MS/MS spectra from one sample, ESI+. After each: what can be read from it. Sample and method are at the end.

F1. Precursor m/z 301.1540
84.081=3% (C5H10N+); 86.097=3% (C5H12N+); 105.070=3% (C8H9+); 110.072=1%; 116.071=2% (C5H10NO2+); 120.081=2% (C8H10N+); 129.102=2% (C6H13N2O+); 130.087=1%; 137.084=1%; 142.063=1% (C8H9NNa+); 142.087=2% (C7H12NO2+); 142.123=2% (C8H16NO+); 153.103=1%; 154.084=4% (C6H13NNaO2+); 154.160=1%; 164.094=1%; 169.074=1% (C9H10N2Na+); 170.081=1%; 184.170=1%; 188.068=29% (C9H11NNaO2+); 221.115=1%; 237.103=1%; 255.112=2% (C13H16N2NaO2+); 265.099=1%; 283.110=6%; 283.167=1%; 283.205=1%; 301.155=100% (precursor)
Annotation: Ion C15H22N2NaO3+, likely [M+Na]+ of C15H22N2O3; structure open. Class: Carboxylic acids and derivatives. It comes off at 3.7 min.

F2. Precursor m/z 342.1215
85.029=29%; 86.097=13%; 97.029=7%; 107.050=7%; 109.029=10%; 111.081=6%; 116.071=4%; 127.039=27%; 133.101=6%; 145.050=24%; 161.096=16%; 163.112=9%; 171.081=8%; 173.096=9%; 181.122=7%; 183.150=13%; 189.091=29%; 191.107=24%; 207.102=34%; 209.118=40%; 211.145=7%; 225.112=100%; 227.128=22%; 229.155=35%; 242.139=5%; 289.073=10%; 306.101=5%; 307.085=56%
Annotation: Tentative composition C12H24NO8S+. Some main peaks are unassigned, so the spectrum may be mixed. It comes off at 3.8 min.

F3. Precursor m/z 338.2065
84.081=3%; 86.097=3%; 107.061=6% (C6H7N2+); 116.071=2%; 120.081=2%; 130.087=1%; 161.108=47% (C10H13N2+); 162.115=2%; 163.123=9% (C10H15N2+); 175.123=8% (C11H15N2+); 177.139=1%; 179.118=7% (C10H15N2O+); 193.134=2%; 207.113=3%; 224.053=2%; 225.056=2%; 225.122=3%; 274.192=11% (C16H24N3O+); 292.162=1%; 320.197=100% (C17H26N3O3+); 338.206=57% (precursor)
Annotation: Ion C17H28N3O4+, likely [M+H]+ of C17H27N3O4; structure open. Class: Carboxylic acids and derivatives. It comes off at 3.8 min.

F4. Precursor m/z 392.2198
84.081=1%; 86.061=4%; 86.097=15% (C5H12N+); 88.076=28% (C4H10NO+); 98.097=38% (C6H12N+); 113.071=2%; 116.071=2%; 120.081=10% (C8H10N+); 127.123=1%; 142.123=5% (C8H16NO+); 149.024=3%; 150.027=2%; 155.118=9% (C8H15N2O+); 166.087=7% (C9H12NO2+); 171.149=17% (C9H19N2O+); 181.134=4%; 183.113=3%; 199.144=100% (C10H19N2O2+); 227.139=18% (C11H19N2O3+); 392.223=3% (precursor)
Annotation: Tentative composition C20H30N3O5+. It comes off at 3.8 min.

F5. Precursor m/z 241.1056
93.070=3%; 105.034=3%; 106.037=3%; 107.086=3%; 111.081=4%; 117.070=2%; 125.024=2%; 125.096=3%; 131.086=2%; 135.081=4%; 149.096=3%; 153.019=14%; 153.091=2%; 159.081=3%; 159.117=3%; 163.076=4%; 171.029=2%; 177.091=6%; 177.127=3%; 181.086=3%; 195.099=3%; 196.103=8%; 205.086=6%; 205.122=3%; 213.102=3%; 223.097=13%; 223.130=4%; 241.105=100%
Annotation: Low-mass fragments fit 131.086 C10H11+, 117.070 C9H9+, 93.070 C7H9+. Formula: undetermined. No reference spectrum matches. It comes off at 3.8 min.

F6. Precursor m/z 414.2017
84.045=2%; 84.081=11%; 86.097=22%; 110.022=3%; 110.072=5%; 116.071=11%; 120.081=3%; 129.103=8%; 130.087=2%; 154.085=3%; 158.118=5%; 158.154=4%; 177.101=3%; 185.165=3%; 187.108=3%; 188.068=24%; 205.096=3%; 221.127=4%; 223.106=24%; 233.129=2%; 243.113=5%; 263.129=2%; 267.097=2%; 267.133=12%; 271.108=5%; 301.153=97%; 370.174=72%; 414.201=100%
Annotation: Low-mass fragments fit 116.071 C5H10NO2+, 86.097 C5H12N+, 84.081 C5H10N+. Often a marker: 86.097 (leucine or isoleucine immonium); isomers are possible. Formula: undetermined. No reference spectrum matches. It comes off at 3.8 min.

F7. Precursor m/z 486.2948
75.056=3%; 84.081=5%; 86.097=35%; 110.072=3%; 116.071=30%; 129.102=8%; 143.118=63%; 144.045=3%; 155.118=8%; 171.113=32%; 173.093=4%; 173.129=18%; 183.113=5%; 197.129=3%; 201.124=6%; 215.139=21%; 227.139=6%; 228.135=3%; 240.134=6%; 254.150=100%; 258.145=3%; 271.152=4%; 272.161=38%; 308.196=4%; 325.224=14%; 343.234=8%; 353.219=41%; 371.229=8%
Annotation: Low-mass fragments fit 116.071 C5H10NO2+, 86.097 C5H12N+, 84.081 C5H10N+. Often a marker: 86.097 (leucine or isoleucine immonium); isomers are possible. Formula: undetermined. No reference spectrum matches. It comes off at 3.8 min.

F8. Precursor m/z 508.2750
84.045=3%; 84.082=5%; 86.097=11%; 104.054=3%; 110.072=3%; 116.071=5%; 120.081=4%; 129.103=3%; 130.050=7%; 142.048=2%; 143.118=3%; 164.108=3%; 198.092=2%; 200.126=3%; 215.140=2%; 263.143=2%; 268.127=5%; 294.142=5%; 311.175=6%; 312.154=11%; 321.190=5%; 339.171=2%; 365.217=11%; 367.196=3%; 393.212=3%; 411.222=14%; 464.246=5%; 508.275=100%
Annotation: Low-mass fragments fit 164.108 C10H14NO+, 130.050 C5H8NO3+, 129.103 C6H13N2O+, 120.081 C8H10N+, 116.071 C5H10NO2+, 86.097 C5H12N+, 84.082 C5H10N+, 84.045 C4H6NO+. Often a marker: 120.081 (phenylalanine immonium), 86.097 (leucine or isoleucine immonium), 84.082 (lysine or pipecolate immonium); isomers are possible. Formula: undetermined. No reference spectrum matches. It comes off at 3.9 min.

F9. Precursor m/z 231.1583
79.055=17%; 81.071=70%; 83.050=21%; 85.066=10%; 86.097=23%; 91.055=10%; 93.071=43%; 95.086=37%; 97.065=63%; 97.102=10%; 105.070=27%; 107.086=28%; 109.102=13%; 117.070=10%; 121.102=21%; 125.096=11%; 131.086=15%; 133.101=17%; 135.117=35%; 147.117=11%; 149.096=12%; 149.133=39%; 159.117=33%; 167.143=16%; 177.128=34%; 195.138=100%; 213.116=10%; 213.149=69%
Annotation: Mass differences fit H2O to 213.149, 2 H2O to 195.138, 3 H2O to 177.128, CH2O2 + H2O to 167.143. Low-mass fragments fit 109.102 C8H13+, 97.102 C7H13+, 97.065 C6H9O+, 95.086 C7H11+, 86.097 C5H12N+, 85.066 C5H9O+, 83.050 C5H7O+, 81.071 C6H9+. Often a marker: 86.097 (leucine or isoleucine immonium); isomers are possible. Formula: undetermined. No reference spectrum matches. It comes off at 3.9 min.

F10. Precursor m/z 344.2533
81.071=3%; 84.081=2%; 85.029=1%; 86.097=100% (C5H12N+); 95.086=1%; 99.081=3%; 116.071=2%; 128.107=1%; 132.102=4%; 136.112=1%; 140.107=1%; 154.123=2%; 158.118=3%; 172.134=2%; 185.165=79% (C10H21N2O+); 196.134=3%; 199.145=1%; 199.181=2%; 213.160=35% (C11H21N2O2+); 214.144=6% (C11H20NO3+); 231.171=11% (C11H23N2O3+); 257.187=1%; 290.212=2%; 291.195=2%; 308.223=3%; 309.205=2%; 326.196=1%; 326.233=5%
Annotation: [M+H]+ of C17H33N3O4; a weak lead is Val-Leu-Ile, CCC(C)C(NC(=O)C(CC(C)C)NC(=O)C(N)C(C)C)C(=O)O or something close to it. Class: Polypeptides. It comes off at 3.9 min.

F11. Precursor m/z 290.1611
81.071=5% (C6H9+); 86.097=4% (C5H12N+); 93.071=4% (C7H9+); 107.050=7% (C7H7O+); 121.102=14% (C9H13+); 130.123=5% (C7H16NO+); 135.117=8% (C10H15+); 145.101=8% (C11H13+); 149.096=18% (C10H13O+); 163.112=22% (C11H15O+); 166.123=8% (C10H16NO+); 173.096=12% (C12H13O+); 174.078=10%; 181.123=5% (C11H17O2+); 182.154=5% (C11H20NO+); 184.133=11% (C10H18NO2+); 191.107=16% (C12H15O2+); 194.118=14% (C11H16NO2+); 208.133=10% (C12H18NO2+); 209.117=6% (C12H17O3+); 212.128=7% (C11H18NO3+); 226.144=43% (C12H20NO3+); 227.128=8% (C12H19O4+); 254.139=78% (C13H20NO4+); 254.175=9%; 272.150=33% (C13H22NO5+); 272.185=7%; 290.162=100% (precursor)
Annotation: Tentative composition C13H24NO6+. The call may need more than this one scan. It comes off at 3.9 min.

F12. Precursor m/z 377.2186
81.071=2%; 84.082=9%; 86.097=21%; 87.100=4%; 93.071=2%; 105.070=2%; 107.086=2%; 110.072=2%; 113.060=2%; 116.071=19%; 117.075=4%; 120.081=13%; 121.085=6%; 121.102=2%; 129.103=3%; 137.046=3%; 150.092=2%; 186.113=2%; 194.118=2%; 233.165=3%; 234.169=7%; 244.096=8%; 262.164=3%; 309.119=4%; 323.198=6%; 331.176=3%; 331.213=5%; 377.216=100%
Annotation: Mass differences fit CH2O2 to 331.213. Low-mass fragments fit 129.103 C6H13N2O+, 121.102 C9H13+, 120.081 C8H10N+, 116.071 C5H10NO2+, 113.060 C6H9O2+, 107.086 C8H11+, 105.070 C8H9+, 93.071 C7H9+, 86.097 C5H12N+, 84.082 C5H10N+, 81.071 C6H9+. Often a marker: 120.081 (phenylalanine immonium), 86.097 (leucine or isoleucine immonium), 84.082 (lysine or pipecolate immonium); isomers are possible. Tentative formulas, best first: C19H29N4O4+ (score 0.38, explains 88%). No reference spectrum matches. It comes off at 3.9 min.

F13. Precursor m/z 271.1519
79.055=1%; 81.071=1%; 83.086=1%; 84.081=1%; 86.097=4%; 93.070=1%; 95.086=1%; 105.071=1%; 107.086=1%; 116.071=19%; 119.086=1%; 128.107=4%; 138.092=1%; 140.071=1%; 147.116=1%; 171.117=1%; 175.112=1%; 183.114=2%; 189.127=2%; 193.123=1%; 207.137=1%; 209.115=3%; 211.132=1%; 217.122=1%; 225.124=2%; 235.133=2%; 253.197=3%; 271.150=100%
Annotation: Low-mass fragments fit 171.117 C13H15+, 119.086 C9H11+, 105.071 C8H9+, 86.097 C5H12N+. Often a marker: 86.097 (leucine or isoleucine immonium); isomers are possible. Formula: undetermined. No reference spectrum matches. It comes off at 3.9 min.

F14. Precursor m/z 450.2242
81.034=7% (C5H5O+); 84.082=7% (C5H10N+); 86.097=21% (C5H12N+); 108.045=5% (C6H6NO+); 130.065=12% (C9H8N+); 135.081=7% (C9H11O+); 141.102=6% (C7H13N2O+); 144.081=9% (C10H10N+); 159.092=6% (C10H11N2+); 164.107=38% (C10H14NO+); 166.123=10% (C10H16NO+); 182.118=8% (C10H16NO2+); 188.071=19% (C11H10NO2+); 200.128=45% (C10H18NO3+); 205.098=9% (C11H13N2O2+); 209.129=10% (C11H17N2O2+); 210.092=30% (C14H12NO+); 228.102=11% (C14H14NO2+); 237.103=10% (C15H13N2O+); 283.108=24%; 301.157=5% (C17H21N2O3+); 318.182=6% (C17H24N3O3+); 350.187=7% (C21H24N3O2+); 378.182=13% (C22H24N3O3+); 396.193=100% (C22H26N3O4+); 414.203=15% (C22H28N3O5+); 432.213=8% (C22H30N3O6+); 450.220=7% (precursor)
Annotation: Ion C22H32N3O7+, likely [M+H]+ of C22H31N3O7; structure open. It comes off at 3.9 min.

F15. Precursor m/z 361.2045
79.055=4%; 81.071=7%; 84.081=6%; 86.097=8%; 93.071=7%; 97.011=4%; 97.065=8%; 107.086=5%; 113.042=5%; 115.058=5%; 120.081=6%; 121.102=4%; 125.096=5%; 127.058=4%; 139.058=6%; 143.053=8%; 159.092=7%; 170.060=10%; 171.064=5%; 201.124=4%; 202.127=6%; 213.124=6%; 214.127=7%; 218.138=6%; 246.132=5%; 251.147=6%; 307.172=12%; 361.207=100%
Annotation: Mass differences fit 3 H2O to 307.172. Low-mass fragments fit 159.092 C10H11N2+, 121.102 C9H13+, 120.081 C8H10N+, 107.086 C8H11+, 97.065 C6H9O+, 93.071 C7H9+, 86.097 C5H12N+, 84.081 C5H10N+, 81.071 C6H9+, 79.055 C6H7+. Often a marker: 159.092 (tryptophan immonium), 120.081 (phenylalanine immonium), 86.097 (leucine or isoleucine immonium); isomers are possible. Formula: undetermined. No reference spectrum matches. It comes off at 3.9 min.

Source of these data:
Species: Mus musculus
MS platform: Q Exactive
Preparation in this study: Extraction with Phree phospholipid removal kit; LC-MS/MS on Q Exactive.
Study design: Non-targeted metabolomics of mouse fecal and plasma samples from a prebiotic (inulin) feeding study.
This injection: treatment: inulin prebiotic; material: feces; extract: Phree phospholipid removal kit
Title: Plasma and Fecal Samples
Tags: metabolomics, plasma
MassIVE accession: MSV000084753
